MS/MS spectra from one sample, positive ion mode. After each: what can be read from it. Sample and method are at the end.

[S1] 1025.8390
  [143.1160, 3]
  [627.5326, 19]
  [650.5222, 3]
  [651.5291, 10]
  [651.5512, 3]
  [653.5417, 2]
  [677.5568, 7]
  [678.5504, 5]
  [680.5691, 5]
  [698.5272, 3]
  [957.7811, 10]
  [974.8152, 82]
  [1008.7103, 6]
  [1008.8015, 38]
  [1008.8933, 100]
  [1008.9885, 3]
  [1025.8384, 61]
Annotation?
Tentative composition C67H110NO6+. What was isolated is the M+1 isotope of that ion. Estimated probability 0.80. It comes off at 627 s.

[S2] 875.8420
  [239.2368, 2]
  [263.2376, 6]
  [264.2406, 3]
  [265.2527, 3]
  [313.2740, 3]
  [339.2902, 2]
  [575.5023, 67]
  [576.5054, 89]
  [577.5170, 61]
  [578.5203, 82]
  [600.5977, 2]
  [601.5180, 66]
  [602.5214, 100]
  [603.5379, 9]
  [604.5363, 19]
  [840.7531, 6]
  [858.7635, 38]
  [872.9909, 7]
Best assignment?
Tentative composition C57H111O5+. This ion alone may not settle the call. Some main peaks are unassigned, so the spectrum may be mixed. It comes off at 628 s.

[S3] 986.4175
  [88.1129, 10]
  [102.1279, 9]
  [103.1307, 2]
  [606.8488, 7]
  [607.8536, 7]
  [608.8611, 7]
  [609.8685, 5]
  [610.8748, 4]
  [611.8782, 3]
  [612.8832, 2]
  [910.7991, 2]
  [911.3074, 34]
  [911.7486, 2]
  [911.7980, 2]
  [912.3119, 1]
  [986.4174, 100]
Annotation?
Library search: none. No confident formula. Small ions: 102.1279 C6H16N+, 88.1129 C5H14N+. It comes off at 632 s.

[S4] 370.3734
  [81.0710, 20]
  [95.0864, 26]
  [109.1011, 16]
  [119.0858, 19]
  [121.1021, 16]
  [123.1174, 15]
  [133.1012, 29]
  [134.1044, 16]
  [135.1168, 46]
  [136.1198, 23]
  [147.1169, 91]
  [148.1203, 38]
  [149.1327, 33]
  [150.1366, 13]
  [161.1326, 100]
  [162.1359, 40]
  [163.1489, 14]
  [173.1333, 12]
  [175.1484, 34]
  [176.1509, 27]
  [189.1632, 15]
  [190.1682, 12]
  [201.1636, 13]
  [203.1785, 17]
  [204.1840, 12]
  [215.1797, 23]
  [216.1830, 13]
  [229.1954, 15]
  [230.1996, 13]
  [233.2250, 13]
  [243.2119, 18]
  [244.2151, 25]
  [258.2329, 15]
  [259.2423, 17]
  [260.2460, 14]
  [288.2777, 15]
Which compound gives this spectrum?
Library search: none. No confident formula. Small ions: 163.1489 C12H19+, 161.1326 C12H17+, 149.1327 C11H17+, 147.1169 C11H15+, 135.1168 C10H15+, 133.1012 C10H13+, 123.1174 C9H15+, 121.1021 C9H13+, 119.0858 C9H11+, 109.1011 C8H13+, 95.0864 C7H11+, 81.0710 C6H9+. It comes off at 635 s.

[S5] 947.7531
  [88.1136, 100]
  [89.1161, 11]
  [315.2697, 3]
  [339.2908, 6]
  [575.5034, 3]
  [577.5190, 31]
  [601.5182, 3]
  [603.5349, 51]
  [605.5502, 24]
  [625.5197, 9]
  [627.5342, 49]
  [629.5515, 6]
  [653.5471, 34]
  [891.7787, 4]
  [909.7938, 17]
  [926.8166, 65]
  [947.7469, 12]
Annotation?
Tentative composition C59H104KO6+. This ion alone may not settle the call. It comes off at 637 s.

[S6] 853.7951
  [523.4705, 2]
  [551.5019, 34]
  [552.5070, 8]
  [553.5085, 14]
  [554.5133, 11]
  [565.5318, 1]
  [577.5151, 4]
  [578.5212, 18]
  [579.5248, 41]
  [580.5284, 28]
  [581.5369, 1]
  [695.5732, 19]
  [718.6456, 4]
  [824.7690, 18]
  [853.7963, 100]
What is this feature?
Tentative composition C52H105N2O6+. This ion alone may not settle the call. Estimated probability 0.84. It comes off at 638 s.
Fragment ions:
- 853.7963: precursor
- 824.7690: C51H102NO6+ (CH3N lost)
- 580.5284: C36H70NO4+
- 577.5151: C32H69N2O6+
- 554.5133: C34H68NO4+
- 551.5019: C35H67O4+
- 523.4705: C33H63O4+

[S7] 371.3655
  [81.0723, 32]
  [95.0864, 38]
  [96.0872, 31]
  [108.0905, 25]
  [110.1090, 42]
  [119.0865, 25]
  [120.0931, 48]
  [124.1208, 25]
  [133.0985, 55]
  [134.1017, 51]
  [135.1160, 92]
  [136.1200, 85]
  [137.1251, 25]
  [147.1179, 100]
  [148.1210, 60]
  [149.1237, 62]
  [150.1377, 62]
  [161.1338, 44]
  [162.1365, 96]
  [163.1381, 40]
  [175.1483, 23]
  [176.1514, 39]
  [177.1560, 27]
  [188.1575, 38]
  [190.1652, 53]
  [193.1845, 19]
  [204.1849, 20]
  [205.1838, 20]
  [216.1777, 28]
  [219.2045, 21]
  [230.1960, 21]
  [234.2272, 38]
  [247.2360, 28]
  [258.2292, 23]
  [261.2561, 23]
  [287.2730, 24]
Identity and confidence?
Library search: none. No confident formula. Small ions: 147.1179 C11H15+, 119.0865 C9H11+, 95.0864 C7H11+. It comes off at 640 s.

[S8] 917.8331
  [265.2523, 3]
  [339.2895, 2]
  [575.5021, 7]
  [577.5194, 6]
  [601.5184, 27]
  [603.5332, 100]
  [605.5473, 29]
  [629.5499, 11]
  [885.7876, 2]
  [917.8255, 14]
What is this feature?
Tentative composition C58H110NO6+. It comes off at 642 s.

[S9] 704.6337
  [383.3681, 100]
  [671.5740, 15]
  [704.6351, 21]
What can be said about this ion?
Tentatively CCCCCC=CCC=CCC=CCCCCCCC(=O)OC1CCC2(C)C(=CCC3C2CCC2(C)C(C(C)C=CC(C)C(C)C)CCC32)C1 or a related isomer (C48H78O2, [M+NH4]+). Class: Steroids and steroid derivatives. Estimated probability 0.53. It comes off at 649 s.
Fragment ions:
- 704.6351: precursor
- 383.3681: C28H47+
Candidates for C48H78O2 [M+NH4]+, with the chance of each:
- CCCCCC=CCC=CCC=CCCCCCCC(=O)OC1CCC2(C)C(=CCC3C2CCC2(C)C(C(C)C=CC(C)C(C)C)CCC32)C1: 53%
- not listed: 47%

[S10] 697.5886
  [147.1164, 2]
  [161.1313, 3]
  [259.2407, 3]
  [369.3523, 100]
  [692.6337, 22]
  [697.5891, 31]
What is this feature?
Probably CE 22:6, C49H76O2, as [M+H]+. Estimated probability 0.71. It comes off at 653 s.
Fragment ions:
- 697.5891: precursor
- 369.3523: C27H45+

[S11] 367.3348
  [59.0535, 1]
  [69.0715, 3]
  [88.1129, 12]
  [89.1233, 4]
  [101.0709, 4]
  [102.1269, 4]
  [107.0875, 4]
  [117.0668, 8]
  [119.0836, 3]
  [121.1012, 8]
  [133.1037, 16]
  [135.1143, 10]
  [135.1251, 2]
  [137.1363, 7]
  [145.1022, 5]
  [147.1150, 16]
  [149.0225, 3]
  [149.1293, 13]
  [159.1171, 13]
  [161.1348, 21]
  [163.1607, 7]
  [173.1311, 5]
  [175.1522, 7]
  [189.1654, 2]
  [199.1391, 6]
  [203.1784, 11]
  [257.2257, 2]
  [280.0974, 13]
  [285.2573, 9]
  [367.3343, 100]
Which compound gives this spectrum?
Tentative composition C27H43+. It comes off at 658 s.

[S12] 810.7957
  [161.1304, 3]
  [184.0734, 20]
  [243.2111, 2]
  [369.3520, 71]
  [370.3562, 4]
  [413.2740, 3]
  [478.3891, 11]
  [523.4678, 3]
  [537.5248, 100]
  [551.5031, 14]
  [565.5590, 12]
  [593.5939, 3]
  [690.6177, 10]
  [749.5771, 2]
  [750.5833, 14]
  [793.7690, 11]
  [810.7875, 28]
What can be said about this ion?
Tentative composition C51H104NO5+. It comes off at 659 s.
Fragment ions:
- 810.7875: precursor
- 793.7690: C51H101O5+ (NH3 lost)
- 565.5590: C37H73O3+
- 537.5248: C35H69O3+
- 369.3520: C27H45+

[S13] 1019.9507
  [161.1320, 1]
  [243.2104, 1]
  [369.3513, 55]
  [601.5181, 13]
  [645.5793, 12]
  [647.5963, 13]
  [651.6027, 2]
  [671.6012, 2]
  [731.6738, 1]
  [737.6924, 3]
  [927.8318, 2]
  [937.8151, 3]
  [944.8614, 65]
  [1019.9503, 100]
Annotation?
Tentatively CC(C)CCCC(C)C1CCC2C3CC=C4CC(CCCCCCCCC=CCCCCCCCC(=O)OC5CCC6(C)C(=CCC7C6CCC6(C)C(C(C)CCCC(C)C)CCC76)C5)CCC4(C)C3CCC12C or a related isomer (C72H122O2, [M+H]+). This scan alone may not settle the call. Estimated probability 0.64. It comes off at 665 s.
Fragment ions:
- 1019.9503: precursor
- 737.6924: C54H89+
- 369.3513: C27H45+
Candidates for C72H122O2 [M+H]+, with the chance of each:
- CC(C)CCCC(C)C1CCC2C3CC=C4CC(CCCCCCCCC=CCCCCCCCC(=O)OC5CCC6(C)C(=CCC7C6CCC6(C)C(C(C)CCCC(C)C)CCC76)C5)CCC4(C)C3CCC12C: 64%
- not listed: 36%

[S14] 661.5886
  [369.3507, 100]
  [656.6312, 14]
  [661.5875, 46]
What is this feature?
Probably CE 17:0, C44H78O2, as [M+Na]+. This ion alone may not settle the call. Estimated probability 0.79. It comes off at 674 s.

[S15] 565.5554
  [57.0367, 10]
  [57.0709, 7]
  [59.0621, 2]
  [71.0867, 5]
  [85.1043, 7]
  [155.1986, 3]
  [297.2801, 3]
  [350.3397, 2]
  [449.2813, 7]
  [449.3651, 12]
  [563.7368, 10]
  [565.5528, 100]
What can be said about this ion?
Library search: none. No confident formula. Small ions: 71.0867 C5H11+, 57.0709 C4H9+. It comes off at 676 s.

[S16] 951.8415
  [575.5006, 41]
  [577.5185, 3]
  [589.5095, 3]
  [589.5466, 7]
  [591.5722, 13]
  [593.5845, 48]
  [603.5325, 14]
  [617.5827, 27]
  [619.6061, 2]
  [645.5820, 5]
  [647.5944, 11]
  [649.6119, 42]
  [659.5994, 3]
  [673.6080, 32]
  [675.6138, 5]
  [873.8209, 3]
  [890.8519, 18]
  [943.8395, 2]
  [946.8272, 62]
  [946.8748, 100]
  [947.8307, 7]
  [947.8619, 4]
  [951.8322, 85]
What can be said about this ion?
The ion is C60H112NaO6+. This ion alone may not settle the call. Estimated probability 0.97. It comes off at 678 s.
Fragment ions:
- 951.8322: precursor
- 593.5845: C39H77O3+

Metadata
Organism: Mus musculus
Preparation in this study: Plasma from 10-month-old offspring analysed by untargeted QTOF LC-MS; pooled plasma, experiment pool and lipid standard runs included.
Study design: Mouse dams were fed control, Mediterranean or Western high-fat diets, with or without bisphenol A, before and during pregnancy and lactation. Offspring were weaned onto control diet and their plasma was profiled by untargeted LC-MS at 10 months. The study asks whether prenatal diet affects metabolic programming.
Treatment: maternal control diet plus BPA
Time: 10 months
Material: plasma
Project: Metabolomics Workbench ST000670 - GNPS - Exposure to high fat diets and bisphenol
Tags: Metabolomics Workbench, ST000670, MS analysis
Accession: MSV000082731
